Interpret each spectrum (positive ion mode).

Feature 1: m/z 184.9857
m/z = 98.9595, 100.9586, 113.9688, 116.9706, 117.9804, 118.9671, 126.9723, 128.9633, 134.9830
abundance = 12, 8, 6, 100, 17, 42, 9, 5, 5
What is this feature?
Likely inorganic or metal-containing ion. Estimated probability 0.80. RT 11.8 min.

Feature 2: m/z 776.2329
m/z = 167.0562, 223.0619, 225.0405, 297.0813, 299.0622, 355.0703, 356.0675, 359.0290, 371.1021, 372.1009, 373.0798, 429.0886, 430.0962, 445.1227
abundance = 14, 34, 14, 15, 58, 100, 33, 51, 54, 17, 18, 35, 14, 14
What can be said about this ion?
Likely siloxane background ion. Estimated probability 0.95. RT 10.5 min.

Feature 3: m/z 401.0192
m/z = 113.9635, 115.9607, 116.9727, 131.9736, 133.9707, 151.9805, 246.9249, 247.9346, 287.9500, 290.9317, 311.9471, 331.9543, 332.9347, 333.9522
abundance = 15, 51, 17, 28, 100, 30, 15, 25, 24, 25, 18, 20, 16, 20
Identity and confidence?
Likely inorganic or metal-containing ion. Estimated probability 0.80. RT 13.8 min.

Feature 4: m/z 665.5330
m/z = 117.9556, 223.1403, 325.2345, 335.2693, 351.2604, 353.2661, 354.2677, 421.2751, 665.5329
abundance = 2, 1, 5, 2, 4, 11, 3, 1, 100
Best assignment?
Best ion formula, uncertain: C38H74NaO7+. RT 11.8 min.

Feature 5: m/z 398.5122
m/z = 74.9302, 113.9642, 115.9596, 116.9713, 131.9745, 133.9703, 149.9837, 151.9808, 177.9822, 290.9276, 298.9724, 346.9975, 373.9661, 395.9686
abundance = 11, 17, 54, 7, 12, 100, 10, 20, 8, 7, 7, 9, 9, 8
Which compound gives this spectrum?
Likely inorganic or metal-containing ion. Estimated probability 0.80. RT 13.6 min.

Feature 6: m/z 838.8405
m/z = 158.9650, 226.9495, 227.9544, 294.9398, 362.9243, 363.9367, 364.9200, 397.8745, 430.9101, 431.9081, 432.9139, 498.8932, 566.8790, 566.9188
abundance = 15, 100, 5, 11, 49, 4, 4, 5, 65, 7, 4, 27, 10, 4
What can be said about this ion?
Probably not a sample metabolite as such: salt cluster ion, C12H8O20F6Na11+. Estimated probability 0.89. RT 13.2 min.

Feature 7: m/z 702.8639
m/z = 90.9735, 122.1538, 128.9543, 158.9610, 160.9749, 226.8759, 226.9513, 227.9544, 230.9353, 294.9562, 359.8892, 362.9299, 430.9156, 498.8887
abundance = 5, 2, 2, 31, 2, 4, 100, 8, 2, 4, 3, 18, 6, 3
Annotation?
Probably not a sample metabolite as such: salt cluster ion, C7H14O21P2Na9+. This scan alone may not settle the call. Estimated probability 0.60. RT 13.2 min.

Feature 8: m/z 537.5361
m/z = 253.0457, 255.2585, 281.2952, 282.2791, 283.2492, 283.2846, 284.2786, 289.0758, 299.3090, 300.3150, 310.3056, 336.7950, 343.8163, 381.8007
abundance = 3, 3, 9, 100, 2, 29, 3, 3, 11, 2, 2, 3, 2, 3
ion = -, -, C18H37N2+, C18H36NO+, -, -, -, -, C18H39N2O+, -, -, -, -, -
What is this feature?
Tentatively N-[2-(hexadecanoylamino)ethyl]hexadecanamide, CCCCCCCCCCCCCCCC(=O)NCCNC(=O)CCCCCCCCCCCCCCC or a related isomer (C34H68N2O2, [M+H]+). Class: Fatty Acyls. Estimated probability 0.66. RT 10.3 min.
Possible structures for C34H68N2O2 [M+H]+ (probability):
- 0.66 N-[2-(hexadecanoylamino)ethyl]hexadecanamide, CCCCCCCCCCCCCCCC(=O)NCCNC(=O)CCCCCCCCCCCCCCC
- 0.34 other

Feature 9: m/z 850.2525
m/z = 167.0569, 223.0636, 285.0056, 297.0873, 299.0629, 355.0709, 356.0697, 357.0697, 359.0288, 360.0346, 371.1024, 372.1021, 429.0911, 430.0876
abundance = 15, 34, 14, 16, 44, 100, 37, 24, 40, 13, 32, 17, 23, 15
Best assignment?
Likely siloxane background ion. Estimated probability 0.95. RT 11.1 min.

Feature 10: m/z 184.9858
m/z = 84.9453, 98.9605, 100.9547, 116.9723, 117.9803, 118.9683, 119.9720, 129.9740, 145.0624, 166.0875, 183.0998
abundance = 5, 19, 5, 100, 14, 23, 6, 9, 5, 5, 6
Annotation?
Likely inorganic or metal-containing ion. Estimated probability 0.80. RT 11.1 min.

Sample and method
Instrument: maXis
Sample: time: 6 h; setting: bioreactor; treatment: Leucochoic acid
Project: Bile Acid Bioreactor Samples
